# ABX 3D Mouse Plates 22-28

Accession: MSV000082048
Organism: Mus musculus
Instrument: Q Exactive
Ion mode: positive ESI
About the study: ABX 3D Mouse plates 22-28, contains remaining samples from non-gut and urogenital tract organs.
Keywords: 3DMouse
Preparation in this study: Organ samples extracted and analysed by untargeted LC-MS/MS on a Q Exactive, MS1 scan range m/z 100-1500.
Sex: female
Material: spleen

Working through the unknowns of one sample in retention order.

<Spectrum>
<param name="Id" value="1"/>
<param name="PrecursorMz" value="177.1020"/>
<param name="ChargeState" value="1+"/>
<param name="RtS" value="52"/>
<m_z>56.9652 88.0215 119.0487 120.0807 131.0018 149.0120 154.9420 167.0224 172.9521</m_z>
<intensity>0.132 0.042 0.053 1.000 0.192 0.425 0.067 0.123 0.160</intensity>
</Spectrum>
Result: Ion formula probably C10H13N2O+. Some main peaks are unassigned, so the spectrum may be mixed.

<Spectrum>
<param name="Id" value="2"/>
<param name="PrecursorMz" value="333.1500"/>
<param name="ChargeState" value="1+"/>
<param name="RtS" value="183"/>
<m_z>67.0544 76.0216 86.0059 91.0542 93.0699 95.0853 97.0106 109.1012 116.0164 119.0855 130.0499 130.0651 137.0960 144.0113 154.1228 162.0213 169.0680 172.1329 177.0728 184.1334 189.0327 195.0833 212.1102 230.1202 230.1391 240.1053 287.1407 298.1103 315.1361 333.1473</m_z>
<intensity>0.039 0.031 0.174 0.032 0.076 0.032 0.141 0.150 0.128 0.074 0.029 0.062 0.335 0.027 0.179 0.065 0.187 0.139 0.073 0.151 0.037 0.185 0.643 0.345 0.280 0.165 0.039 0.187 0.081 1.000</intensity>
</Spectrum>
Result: Fragments with one fitting formula: 137.0960 C9H13O+, 130.0651 C9H8N+, 119.0855 C9H11+, 109.1012 C8H13+, 93.0699 C7H9+.

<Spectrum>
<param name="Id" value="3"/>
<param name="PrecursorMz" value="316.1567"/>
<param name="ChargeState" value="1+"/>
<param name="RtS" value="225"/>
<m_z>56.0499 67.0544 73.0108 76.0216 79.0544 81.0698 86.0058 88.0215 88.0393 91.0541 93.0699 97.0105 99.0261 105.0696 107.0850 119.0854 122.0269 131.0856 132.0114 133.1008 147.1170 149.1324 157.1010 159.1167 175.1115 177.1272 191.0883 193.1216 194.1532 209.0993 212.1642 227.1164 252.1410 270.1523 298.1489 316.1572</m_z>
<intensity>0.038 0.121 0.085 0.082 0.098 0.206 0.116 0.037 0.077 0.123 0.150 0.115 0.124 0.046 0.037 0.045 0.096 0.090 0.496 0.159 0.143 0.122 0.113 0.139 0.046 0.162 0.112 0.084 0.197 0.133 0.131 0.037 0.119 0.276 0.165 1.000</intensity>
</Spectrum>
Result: Neutral losses: CH2O2 to 270.1523, CH2O2 + H2O to 252.1410. C15H26NO4S+; most likely C15H25NO4S as [M+H]+. No structure assigned. Likely class: Carboxylic acids and derivatives.
Chance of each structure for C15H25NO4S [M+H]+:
- O=C(O)CCCCCCC=CCCC1NC(C(=O)O)CS1 (in silico): 11%
- not listed: 89%

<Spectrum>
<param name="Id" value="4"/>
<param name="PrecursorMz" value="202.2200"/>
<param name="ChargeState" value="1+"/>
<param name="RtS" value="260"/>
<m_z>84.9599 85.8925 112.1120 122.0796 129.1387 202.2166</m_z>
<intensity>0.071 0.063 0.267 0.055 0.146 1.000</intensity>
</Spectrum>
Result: No confident match or formula.

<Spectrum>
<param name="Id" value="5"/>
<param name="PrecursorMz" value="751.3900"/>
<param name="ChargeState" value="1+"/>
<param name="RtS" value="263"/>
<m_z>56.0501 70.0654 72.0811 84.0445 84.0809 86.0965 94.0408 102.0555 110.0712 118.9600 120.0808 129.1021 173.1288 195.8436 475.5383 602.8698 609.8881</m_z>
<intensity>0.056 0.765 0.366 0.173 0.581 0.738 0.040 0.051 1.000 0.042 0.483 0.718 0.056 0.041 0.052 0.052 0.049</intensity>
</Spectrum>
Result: Fragments with one fitting formula: 129.1021 C6H13N2O+, 110.0712 C5H8N3+, 86.0965 C5H12N+, 84.0809 C5H10N+, 70.0654 C4H8N+.

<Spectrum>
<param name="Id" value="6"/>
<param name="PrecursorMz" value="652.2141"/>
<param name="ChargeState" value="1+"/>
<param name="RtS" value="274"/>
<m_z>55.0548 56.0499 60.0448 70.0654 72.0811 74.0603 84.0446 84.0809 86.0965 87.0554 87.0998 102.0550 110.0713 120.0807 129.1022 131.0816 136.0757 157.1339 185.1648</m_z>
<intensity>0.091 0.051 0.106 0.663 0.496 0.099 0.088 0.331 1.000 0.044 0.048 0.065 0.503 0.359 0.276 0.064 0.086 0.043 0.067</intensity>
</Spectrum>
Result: Fragments with one fitting formula: 120.0807 C8H10N+, 110.0713 C5H8N3+, 86.0965 C5H12N+, 72.0811 C4H10N+, 70.0654 C4H8N+.

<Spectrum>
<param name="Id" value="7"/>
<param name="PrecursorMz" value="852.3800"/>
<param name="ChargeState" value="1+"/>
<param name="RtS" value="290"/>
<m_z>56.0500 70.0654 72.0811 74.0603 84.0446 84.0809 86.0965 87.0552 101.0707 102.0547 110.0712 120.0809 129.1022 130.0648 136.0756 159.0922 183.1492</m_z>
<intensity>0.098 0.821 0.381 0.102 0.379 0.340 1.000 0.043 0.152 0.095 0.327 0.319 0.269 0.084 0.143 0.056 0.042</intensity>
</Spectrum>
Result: Fragments with one fitting formula: 86.0965 C5H12N+, 84.0809 C5H10N+, 84.0446 C4H6NO+, 72.0811 C4H10N+, 70.0654 C4H8N+.

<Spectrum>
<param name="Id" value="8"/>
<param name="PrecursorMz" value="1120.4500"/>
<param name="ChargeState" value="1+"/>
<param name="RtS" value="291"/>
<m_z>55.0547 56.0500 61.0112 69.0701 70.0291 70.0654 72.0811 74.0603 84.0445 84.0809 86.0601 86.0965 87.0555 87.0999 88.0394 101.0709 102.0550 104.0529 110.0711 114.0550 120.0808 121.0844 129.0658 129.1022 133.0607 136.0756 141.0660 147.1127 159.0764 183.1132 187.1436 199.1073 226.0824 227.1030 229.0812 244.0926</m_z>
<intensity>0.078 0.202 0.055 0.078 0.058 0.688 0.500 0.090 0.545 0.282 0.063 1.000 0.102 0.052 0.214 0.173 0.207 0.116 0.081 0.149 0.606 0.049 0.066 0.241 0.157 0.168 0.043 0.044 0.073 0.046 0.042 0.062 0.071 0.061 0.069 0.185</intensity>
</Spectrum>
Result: Fragments with one fitting formula: 120.0808 C8H10N+, 86.0965 C5H12N+, 84.0445 C4H6NO+, 72.0811 C4H10N+, 70.0654 C4H8N+.

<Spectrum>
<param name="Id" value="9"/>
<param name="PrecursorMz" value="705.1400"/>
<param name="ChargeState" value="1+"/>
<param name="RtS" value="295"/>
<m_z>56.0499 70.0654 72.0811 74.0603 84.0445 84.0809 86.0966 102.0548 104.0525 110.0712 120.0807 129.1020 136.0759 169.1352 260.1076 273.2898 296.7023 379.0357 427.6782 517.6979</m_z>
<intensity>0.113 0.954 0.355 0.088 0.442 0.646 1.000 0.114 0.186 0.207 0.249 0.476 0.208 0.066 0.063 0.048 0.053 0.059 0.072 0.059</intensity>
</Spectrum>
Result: Fragments with one fitting formula: 129.1020 C6H13N2O+, 86.0966 C5H12N+, 84.0809 C5H10N+, 84.0445 C4H6NO+, 70.0654 C4H8N+.

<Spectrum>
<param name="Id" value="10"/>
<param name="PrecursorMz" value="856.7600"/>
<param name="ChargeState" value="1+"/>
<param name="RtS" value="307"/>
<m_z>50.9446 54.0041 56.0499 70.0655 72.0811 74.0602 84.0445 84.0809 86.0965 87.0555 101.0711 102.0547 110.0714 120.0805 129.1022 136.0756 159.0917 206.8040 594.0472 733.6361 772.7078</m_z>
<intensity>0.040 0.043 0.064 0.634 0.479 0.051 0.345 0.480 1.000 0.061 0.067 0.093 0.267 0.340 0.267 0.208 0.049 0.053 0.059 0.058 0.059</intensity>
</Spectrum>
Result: Fragments with one fitting formula: 86.0965 C5H12N+, 84.0809 C5H10N+, 84.0445 C4H6NO+, 72.0811 C4H10N+, 70.0655 C4H8N+.

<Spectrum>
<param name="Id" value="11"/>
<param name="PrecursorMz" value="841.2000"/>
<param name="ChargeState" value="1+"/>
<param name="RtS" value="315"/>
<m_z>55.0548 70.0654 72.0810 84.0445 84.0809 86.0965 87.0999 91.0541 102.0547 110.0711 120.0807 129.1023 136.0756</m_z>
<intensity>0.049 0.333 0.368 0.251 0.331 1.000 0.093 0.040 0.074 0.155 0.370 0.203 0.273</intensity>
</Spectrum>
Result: Fragments with one fitting formula: 120.0807 C8H10N+, 86.0965 C5H12N+, 84.0809 C5H10N+, 72.0810 C4H10N+, 70.0654 C4H8N+.

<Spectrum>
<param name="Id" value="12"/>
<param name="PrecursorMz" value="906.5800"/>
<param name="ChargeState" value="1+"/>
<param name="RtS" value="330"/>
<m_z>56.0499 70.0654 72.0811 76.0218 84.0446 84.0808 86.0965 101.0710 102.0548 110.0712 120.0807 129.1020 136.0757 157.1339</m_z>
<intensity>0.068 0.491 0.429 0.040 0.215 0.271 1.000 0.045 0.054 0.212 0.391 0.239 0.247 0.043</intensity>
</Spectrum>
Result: Fragments with one fitting formula: 120.0807 C8H10N+, 86.0965 C5H12N+, 84.0808 C5H10N+, 72.0811 C4H10N+, 70.0654 C4H8N+.

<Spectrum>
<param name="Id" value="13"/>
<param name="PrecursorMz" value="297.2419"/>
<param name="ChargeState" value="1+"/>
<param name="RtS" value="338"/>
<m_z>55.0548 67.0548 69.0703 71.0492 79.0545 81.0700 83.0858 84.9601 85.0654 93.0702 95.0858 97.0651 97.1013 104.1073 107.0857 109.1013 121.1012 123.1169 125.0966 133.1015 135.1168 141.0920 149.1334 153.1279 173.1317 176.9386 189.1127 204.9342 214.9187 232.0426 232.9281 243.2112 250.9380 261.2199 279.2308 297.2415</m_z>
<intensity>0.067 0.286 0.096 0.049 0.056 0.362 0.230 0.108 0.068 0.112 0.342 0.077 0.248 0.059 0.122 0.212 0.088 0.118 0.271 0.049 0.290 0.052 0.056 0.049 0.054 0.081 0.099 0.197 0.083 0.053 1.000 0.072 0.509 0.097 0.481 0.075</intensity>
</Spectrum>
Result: Neutral losses: H2O to 279.2308. The ion is C18H33O3+.

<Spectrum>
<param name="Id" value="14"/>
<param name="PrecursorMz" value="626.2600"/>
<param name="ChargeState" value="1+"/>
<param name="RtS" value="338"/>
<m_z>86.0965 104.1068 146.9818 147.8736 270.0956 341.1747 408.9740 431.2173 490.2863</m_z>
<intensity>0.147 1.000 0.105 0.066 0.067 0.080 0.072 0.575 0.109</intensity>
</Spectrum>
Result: Fragments with one fitting formula: 104.1068 C5H14NO+, 86.0965 C5H12N+.

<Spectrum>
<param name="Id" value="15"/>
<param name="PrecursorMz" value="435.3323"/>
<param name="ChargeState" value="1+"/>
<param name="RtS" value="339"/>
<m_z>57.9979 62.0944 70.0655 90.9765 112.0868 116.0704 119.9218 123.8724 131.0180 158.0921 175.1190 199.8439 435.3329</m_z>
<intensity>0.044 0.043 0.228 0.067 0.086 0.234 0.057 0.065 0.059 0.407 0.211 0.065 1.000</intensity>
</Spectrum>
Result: C24H43N4O3+; most likely C24H42N4O3 as [M+H]+. No structure assigned.

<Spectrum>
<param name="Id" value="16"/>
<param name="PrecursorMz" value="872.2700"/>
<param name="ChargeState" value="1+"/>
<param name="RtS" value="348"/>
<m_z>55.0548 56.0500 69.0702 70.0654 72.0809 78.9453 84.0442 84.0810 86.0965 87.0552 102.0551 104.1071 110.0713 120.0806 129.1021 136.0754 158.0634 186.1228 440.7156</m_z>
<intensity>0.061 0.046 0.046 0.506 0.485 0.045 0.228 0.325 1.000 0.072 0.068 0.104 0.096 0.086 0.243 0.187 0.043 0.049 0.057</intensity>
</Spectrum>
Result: Fragments with one fitting formula: 129.1021 C6H13N2O+, 86.0965 C5H12N+, 84.0810 C5H10N+, 72.0809 C4H10N+, 70.0654 C4H8N+.
